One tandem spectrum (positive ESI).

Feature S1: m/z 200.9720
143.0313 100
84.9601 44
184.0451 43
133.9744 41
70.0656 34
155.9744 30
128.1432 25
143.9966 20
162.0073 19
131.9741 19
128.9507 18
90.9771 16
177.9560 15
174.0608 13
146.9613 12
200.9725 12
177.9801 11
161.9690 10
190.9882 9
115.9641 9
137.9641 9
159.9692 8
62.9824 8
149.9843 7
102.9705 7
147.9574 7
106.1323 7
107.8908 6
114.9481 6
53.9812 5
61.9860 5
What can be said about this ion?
Reads as inorganic or metal-containing ion. Retention time: 0.2 min.

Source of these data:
Species: Homo sapiens
MS platform: Q Exactive
Study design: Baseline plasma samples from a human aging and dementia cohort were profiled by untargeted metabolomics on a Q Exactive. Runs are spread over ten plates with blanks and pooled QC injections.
Sample: material: blood plasma
Study: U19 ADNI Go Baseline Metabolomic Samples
